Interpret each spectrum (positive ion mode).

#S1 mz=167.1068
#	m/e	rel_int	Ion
1	56.9654	36
2	71.0495	42	C4H7O+ (loss of C6H8O)
3	79.0546	88	C6H7+ (loss of C4H8O2)
4	81.0702	111	C6H9+ (loss of C4H6O2)
5	84.9599	999
6	89.0600	35
7	93.0700	135	C7H9+ (loss of C3H6O2)
8	95.0857	38
9	97.0649	41	C6H9O+ (loss of C4H6O)
10	102.9704	209
11	105.0337	69	C7H5O+ (loss of C3H10O)
12	105.0701	57	C8H9+ (loss of C2H6O2)
13	107.0857	782	C8H11+ (loss of C2H4O2)
14	108.0890	72
15	109.0649	248	C7H9O+ (loss of C3H6O)
16	120.9810	68
17	121.1013	273	C9H13+ (loss of CH2O2)
18	124.0872	98
19	125.0598	32
20	125.0965	47	C8H13O+ (loss of C2H2O)
21	125.9864	42
22	127.0755	34
23	131.0856	67	C10H11+ (loss of 2 H2O)
24	143.9970	66
25	149.0601	51
26	149.0964	733	C10H13O+ (loss of H2O)
27	150.0999	93
28	167.1069	583	precursor
What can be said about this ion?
Composition C10H15O2+; not identified further. Possibly formed in the source. Retention time: 125 s.

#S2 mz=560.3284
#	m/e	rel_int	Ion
1	69.0339	78	C4H5O+
2	73.0287	32
3	81.0337	35
4	83.0493	36
5	87.0443	180	C4H7O2+
6	89.0599	462	C4H9O2+
7	99.0442	181	C5H7O2+
8	111.0442	106	C6H7O2+
9	125.0597	34
10	131.0703	30
11	133.0860	284	C6H13O3+
12	137.0597	46	C8H9O2+
13	155.0706	113	C8H11O3+
14	173.0816	32
15	177.1124	54	C8H17O4+
16	181.0497	685	C9H9O4+
17	182.0532	372
18	183.0547	62
19	199.0597	48	C9H11O5+
20	200.0639	28
21	207.1023	31
22	213.0434	175	C12H7NO3+•
23	231.0542	995
24	249.0646	372	C12H11NO5+•
25	325.0917	31
26	326.0964	43
27	387.1331	999
28	543.3033	47	C24H47O13+ (loss of NH3)
Identity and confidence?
Composition C24H50NO13+; not identified further. Retention time: 121 s.

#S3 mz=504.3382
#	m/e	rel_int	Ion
1	87.0443	72	C4H7O2+
2	89.0599	999	C4H9O2+
3	90.0632	39
4	103.0392	20
5	131.0705	32
6	133.0861	758	C6H13O3+
7	134.0892	44
8	151.0392	30
9	177.1124	251	C8H17O4+
10	221.1385	39
11	459.2803	146	C20H43O11+ (loss of C2H7N)
12	460.2854	33
13	504.3378	66	precursor
Annotation?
[M+NH4]+ of C22H46O11; best candidate, uncertain: CCOCCOCCOCCOCCOCCOCCOCCOCCOCCOCCO. Likely class: Organooxygen compounds. Retention time: 119 s.
Chance of each structure for C22H46O11 [M+NH4]+: CCOCCOCCOCCOCCOCCOCCOCCOCCOCCOCCO: 0.64 | OCCOCCOCCOCCOCCCCOCCOCCOCCOCCOCCO: 0.03 | something else: 0.33

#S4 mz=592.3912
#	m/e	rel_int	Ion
1	87.0442	108	C4H7O2+
2	89.0599	999	C4H9O2+
3	90.0632	36
4	103.0391	20
5	107.0703	24
6	126.0220	50
7	131.0702	35
8	133.0861	745	C6H13O3+
9	134.0893	33
10	140.0685	52
11	175.0967	22
12	177.1125	187	C8H17O4+
13	221.1384	33
14	447.3443	32
15	547.3329	43	C24H51O13+ (loss of C2H7N)
16	592.3918	32	precursor
Identity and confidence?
Ion C26H58NO13+, likely [M+NH4]+ of C26H54O13; structure open. Likely class: Organooxygen compounds. Retention time: 126 s.
Chance of each structure for C26H54O13 [M+NH4]+: CCOCCOCCOCCOCCOCCOCCOCCOCCOCCOCCOCCOCCO: 0.43 | OCCOCCOCCOCCOCCOCCCCOCCOCCOCCOCCOCCOCCO: 0.05 | something else: 0.52

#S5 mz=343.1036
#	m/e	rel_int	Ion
1	69.0339	30
2	81.0338	75	C5H5O+
3	85.0286	59	C4H5O2+
4	88.0395	23
5	89.0599	46	C4H9O2+
6	95.0492	27
7	97.0286	24
8	99.0442	32
9	105.0336	126	C7H5O+
10	109.0285	41	C6H5O2+
11	123.0442	20
12	133.0861	26
13	140.0470	57
14	155.0705	62	C8H11O3+
15	163.0756	215	C10H11O2+
16	164.0790	23
17	181.0497	999	C9H9O4+
18	182.0532	91
19	199.0600	38
20	252.1707	20
21	325.0921	55	C15H17O8+ (loss of H2O)
Which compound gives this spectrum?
Tentatively COc1cc(C(=O)OCC2OC(O)C(O)C(O)C2O)cc(OC)c1O or a related isomer (C15H20O10, [M+H-H2O]+). Retention time: 123 s.
Chance of each structure: COc1cc(C(=O)OCC2OC(O)C(O)C(O)C2O)cc(OC)c1O as [M+H-H2O]+: 0.55 | Benzoic acid + 1O, 2MeO, O-Hex, COc1cc(C(=O)OC2OC(CO)C(O)C(O)C2O)cc(OC)c1O as [M+H-H2O]+: 0.09 | COc1cc2cc(OC)c1OC1OC(COC2=O)C(O)C(O)C1O as [M+H]+: 0.03 | something else: 0.33

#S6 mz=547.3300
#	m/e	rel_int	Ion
1	73.0652	20
2	87.0443	115	C4H7O2+
3	89.0599	999	C4H9O2+
4	90.0632	36
5	103.0392	59	C4H7O3+
6	107.0705	24
7	131.0705	34
8	133.0861	508	C6H13O3+
9	134.0895	26
10	177.1124	116	C8H17O4+
What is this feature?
[M+H]+ of C24H50O13, probably dodecaethylene glycol, OCCOCCOCCOCCOCCOCCOCCOCCOCCOCCOCCOCCO. Likely class: Organooxygen compounds. Retention time: 125 s.
Chance of each structure for C24H50O13 [M+H]+: dodecaethylene glycol, OCCOCCOCCOCCOCCOCCOCCOCCOCCOCCOCCOCCO: 0.84 | something else: 0.16

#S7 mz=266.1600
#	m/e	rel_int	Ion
1	83.0857	380	C6H11+
2	99.0442	129	C5H7O2+
3	111.0806	278	C7H11O+
4	121.1013	87	C9H13+
5	125.0598	92	C7H9O2+
6	129.0912	71	C7H13O2+
7	131.0857	124	C10H11+
8	139.0755	92	C8H11O2+
9	149.0964	71	C10H13O+
10	157.0862	280	C8H13O3+
11	159.0807	157
12	161.0963	90
13	167.1069	121	C10H15O2+ (loss of CH9NO4)
14	171.1167	70
15	175.0967	666	C8H15O4+ (loss of C3H9NO2)
16	185.1167	79	C10H17O3+ (loss of CH7NO3)
17	185.1324	77
18	187.0755	155
19	189.0911	132
20	191.1070	82
21	203.1437	86
22	213.1121	889	C11H17O4+ (loss of 2 H2O + NH3)
23	214.1157	103
24	221.1535	109
25	231.1218	789	C11H19O5+ (loss of H2O + NH3)
26	232.1262	116
27	249.1117	999
28	249.1470	204
What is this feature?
Composition C11H24NO6+; not identified further. Retention time: 120 s.

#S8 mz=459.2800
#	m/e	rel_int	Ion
1	87.0443	74	C4H7O2+
2	89.0599	999	C4H9O2+
3	90.0632	38
4	99.0442	93	C5H7O2+
5	131.0705	23
6	133.0861	529	C6H13O3+
7	134.0894	30
8	177.1124	119	C8H17O4+
9	216.1233	29
10	246.1339	40
Best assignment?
[M+H]+ of C20H42O11, probably decaethylene glycol, OCCOCCOCCOCCOCCOCCOCCOCCOCCOCCO. Likely class: Organooxygen compounds. Retention time: 119 s.
Chance of each structure for C20H42O11 [M+H]+: decaethylene glycol, OCCOCCOCCOCCOCCOCCOCCOCCOCCOCCO: 0.77 | something else: 0.23

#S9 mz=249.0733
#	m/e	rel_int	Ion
1	59.0497	221	C3H7O+
2	95.0857	784	C7H11+
3	97.0650	229	C6H9O+
4	99.0442	344	C5H7O2+
5	107.0857	249	C8H11+
6	109.0650	194	C7H9O+
7	121.1015	288	C9H13+
8	129.0702	246	C10H9+
9	131.0857	667	C10H11+
10	141.0912	642	C8H13O2+
11	145.1016	233
12	149.0965	474
13	159.0807	904
14	159.1010	304
15	161.0124	218
16	161.0961	429
17	167.1069	376
18	171.1167	206
19	173.0959	277
20	187.0757	670
21	189.0910	421
22	189.1276	216
23	191.1072	287
24	204.0785	339
25	213.1110	234
26	215.1284	685
27	231.1026	311
28	249.0735	999	precursor
What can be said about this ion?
Ion C11H14NaO5+, likely [M+Na]+ of C11H14O5; structure open. Retention time: 124 s.

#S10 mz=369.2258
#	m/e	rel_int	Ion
1	81.0701	8	C6H9+
2	87.0443	25	C4H7O2+
3	89.0599	31	C4H9O2+
4	95.0494	9	C6H7O+
5	95.0856	8	C7H11+
6	97.0649	7	C6H9O+
7	99.0442	17	C5H7O2+
8	107.0858	7	C8H11+
9	109.0651	9	C7H9O+
10	125.0958	8	C8H13O+
11	140.0683	36
12	147.1176	8	C11H15+
13	151.0394	8	C8H7O3+
14	153.0909	8	C9H13O2+
15	165.0913	17	C10H13O2+
16	167.0701	9	C9H11O3+
17	177.0547	36	C10H9O3+
18	181.0497	25	C9H9O4+
19	183.1011	15	C10H15O3+
20	189.1128	30	C9H17O4+
21	231.0550	9
22	253.1053	15
23	278.1360	8
24	311.1447	8
25	351.1788	38
26	351.2156	56	C20H31O5+ (loss of H2O)
27	352.2172	9
28	369.2260	999	precursor
What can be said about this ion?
Ion C20H33O6+, likely [M+H]+ of C20H32O6; structure open. This scan alone may not settle the call. Retention time: 122 s.

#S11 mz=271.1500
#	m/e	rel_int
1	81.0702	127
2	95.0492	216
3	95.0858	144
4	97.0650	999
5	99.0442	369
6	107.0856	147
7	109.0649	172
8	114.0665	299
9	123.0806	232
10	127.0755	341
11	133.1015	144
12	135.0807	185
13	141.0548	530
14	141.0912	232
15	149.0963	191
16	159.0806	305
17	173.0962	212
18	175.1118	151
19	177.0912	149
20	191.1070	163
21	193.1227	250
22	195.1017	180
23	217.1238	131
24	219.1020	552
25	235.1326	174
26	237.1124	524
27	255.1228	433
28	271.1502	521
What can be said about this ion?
Small ions: 133.1015 C10H13+, 107.0856 C8H11+, 95.0858 C7H11+, 81.0702 C6H9+. Retention time: 126 s.

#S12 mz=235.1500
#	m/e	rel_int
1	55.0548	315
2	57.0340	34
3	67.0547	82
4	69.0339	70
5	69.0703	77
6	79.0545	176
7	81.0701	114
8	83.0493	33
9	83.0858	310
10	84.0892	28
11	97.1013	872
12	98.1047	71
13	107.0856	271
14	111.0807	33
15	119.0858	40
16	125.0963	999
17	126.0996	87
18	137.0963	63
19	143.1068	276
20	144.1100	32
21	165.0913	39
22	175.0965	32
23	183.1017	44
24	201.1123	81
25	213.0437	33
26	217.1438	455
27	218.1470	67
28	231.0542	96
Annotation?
Small ions: 107.0856 C8H11+, 97.1013 C7H13+, 83.0858 C6H11+, 81.0701 C6H9+, 79.0545 C6H7+, 69.0703 C5H9+, 67.0547 C5H7+, 55.0548 C4H7+. Retention time: 121 s.

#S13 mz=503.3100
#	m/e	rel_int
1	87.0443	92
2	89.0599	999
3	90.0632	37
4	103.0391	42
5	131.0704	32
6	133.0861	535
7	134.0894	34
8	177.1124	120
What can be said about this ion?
Small ions: 89.0599 C4H9O2+, 87.0443 C4H7O2+. Often a marker: 89.0599 (polyethylene glycol unit); isomers are possible. Ranked ion formulas (unconfirmed): C28H43N2O6+ (87% of fragment height); C21H48N2O9P+ (87% of fragment height). Retention time: 122 s.

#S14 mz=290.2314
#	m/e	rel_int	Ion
1	81.0701	287	C6H9+
2	95.0856	231	C7H11+
3	99.0442	637	C5H7O2+
4	107.0856	215	C8H11+
5	109.0648	220	C7H9O+
6	109.1014	217	C8H13+
7	111.0809	251	C7H11O+
8	119.0855	228	C9H11+
9	123.0807	322	C8H11O+
10	123.1167	238	C9H15+
11	125.0600	337	C7H9O2+
12	127.0756	743	C7H11O2+
13	133.1012	260	C10H13+
14	135.0807	232	C9H11O+
15	149.0600	259
16	149.0963	208	C10H13O+
17	151.1117	232	C10H15O+
18	153.0911	337	C9H13O2+
19	169.0862	269
20	173.1333	208	C13H17+
21	191.1431	229	C13H19O+ (loss of C2H13NO3)
22	195.1019	553
23	202.1078	258
24	209.1184	305
25	209.1539	999	C13H21O2+ (loss of C2H11NO2)
26	227.1645	236	C13H23O3+ (loss of C2H9NO)
27	237.1124	874
28	255.1227	617
What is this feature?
Best ion formula, uncertain: C15H32NO4+. Retention time: 119 s.

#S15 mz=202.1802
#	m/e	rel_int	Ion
1	71.0859	30
2	81.0701	26
3	91.0543	28
4	93.0700	29
5	95.0857	57	C7H11+
6	99.0805	22
7	107.0857	85	C8H11+ (loss of C3H13NO2)
8	109.0647	21
9	109.1014	32
10	119.0857	197
11	120.0890	25
12	121.1013	39
13	137.0963	204
14	138.0997	31
15	143.1069	999	C8H15O2+ (loss of C3H9N)
16	144.1102	97
17	147.0805	41
18	149.0963	78
19	151.0696	24
20	155.1071	29
21	165.0912	49
22	167.1069	241
23	168.1104	30
24	183.1021	31
25	185.1174	38
26	202.1802	174	precursor
What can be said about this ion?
[M]+ of C11H24NO2; best candidate, uncertain: Hexanoylcholine, CCCCCC(=O)OCC[N+](C)(C)C. Retention time: 125 s.
Chance of each structure for C11H24NO2 [M]+: Hexanoylcholine, CCCCCC(=O)OCC[N+](C)(C)C: 0.60 | something else: 0.40

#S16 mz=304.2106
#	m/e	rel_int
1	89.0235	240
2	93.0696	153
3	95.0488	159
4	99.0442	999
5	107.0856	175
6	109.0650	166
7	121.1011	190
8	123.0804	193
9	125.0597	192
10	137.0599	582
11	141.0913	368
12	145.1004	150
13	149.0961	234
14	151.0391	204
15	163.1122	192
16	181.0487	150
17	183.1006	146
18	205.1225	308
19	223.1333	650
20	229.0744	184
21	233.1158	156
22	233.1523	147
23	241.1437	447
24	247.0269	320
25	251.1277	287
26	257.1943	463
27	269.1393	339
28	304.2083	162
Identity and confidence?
Small ions: 141.0913 C8H13O2+, 121.1011 C9H13+, 107.0856 C8H11+, 99.0442 C5H7O2+, 93.0696 C7H9+, 89.0235 C3H5O3+. Ranked ion formulas (unconfirmed): C15H30NO5+ (75% of fragment height). Retention time: 118 s.

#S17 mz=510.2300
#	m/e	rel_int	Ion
1	85.0287	60	C4H5O2+
2	151.0392	277	C8H7O3+
3	181.0498	107	C9H9O4+
4	199.0757	74	C13H11O2+
5	211.0758	346	C14H11O2+
6	212.0790	68
7	225.0918	68	C15H13O2+
8	235.0756	160	C16H11O2+
9	236.0809	49
10	237.0913	322	C16H13O2+
11	238.0951	56
12	249.0905	162	C17H13O2+
13	249.1293	58
14	251.1066	63	C17H15O2+
15	253.0861	478	C16H13O3+
16	253.1224	126	C17H17O2+
17	254.0897	97
18	259.1121	130	C19H15O+
19	260.1153	41
20	267.1356	36
21	267.1600	123	C15H23O4+
22	271.0964	35
23	277.1223	828	C19H17O2+
24	278.1256	192
25	295.1325	999
26	296.1360	234
27	313.1432	340	C19H21O4+
28	314.1464	67
What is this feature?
Ion C25H36NO10+, likely [M+NH4]+ of C25H32O10; structure open. Retention time: 125 s.

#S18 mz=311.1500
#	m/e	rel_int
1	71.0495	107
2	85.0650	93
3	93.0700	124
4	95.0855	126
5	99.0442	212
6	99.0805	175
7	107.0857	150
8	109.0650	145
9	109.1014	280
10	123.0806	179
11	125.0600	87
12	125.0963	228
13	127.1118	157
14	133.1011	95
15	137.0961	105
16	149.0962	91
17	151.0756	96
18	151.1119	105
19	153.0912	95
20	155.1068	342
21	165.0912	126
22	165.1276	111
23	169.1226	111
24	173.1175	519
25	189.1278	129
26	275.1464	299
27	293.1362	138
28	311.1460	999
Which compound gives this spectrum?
Mass differences fit C6H10O4 to 165.0912, C6H10O5 to 149.0962. Small ions: 133.1011 C10H13+, 125.0963 C8H13O+, 125.0600 C7H9O2+, 109.1014 C8H13+, 109.0650 C7H9O+, 107.0857 C8H11+, 99.0442 C5H7O2+, 95.0855 C7H11+, 93.0700 C7H9+, 85.0650 C5H9O+, 71.0495 C4H7O+. Retention time: 126 s.

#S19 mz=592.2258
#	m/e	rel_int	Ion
1	85.0649	37
2	89.0599	44	C4H9O2+
3	108.0114	53	C2H6NO2S+
4	119.0857	37
5	126.0221	999	C2H8NO3S+
6	133.0652	48	C9H9O+
7	137.0599	95	C8H9O2+
8	147.0804	41	C10H11O+
9	173.0960	42	C12H13O+
10	208.0640	41	C7H14NO4S+
11	209.1327	83	C16H17+
12	223.1487	38
13	227.1436	41	C16H19O+
14	253.1585	36
15	315.2103	91	C24H27+
16	321.2210	83	C23H29O+
17	333.2215	298	C24H29O+
18	334.2237	58
19	339.2336	51	C23H31O2+
20	351.2323	222	C24H31O2+
21	352.2358	60
22	369.2435	49	C24H33O3+
23	458.2345	51
24	464.2473	59
25	465.2510	38
26	476.2467	78
27	477.2485	40	C26H37O8+
28	494.2582	73	C26H40NO6S+ (loss of H2O4S)
Best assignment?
Composition C26H42NO10S2+; not identified further. This scan alone may not settle the call. Retention time: 121 s.

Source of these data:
Sample origin: Homo sapiens
Mass spectrometer: Q Exactive
Run details: material: feces; method: C18 reverse phase, positive ESI, Q Exactive; time: day 5; extract: ethanol-water (9:1)
Accession: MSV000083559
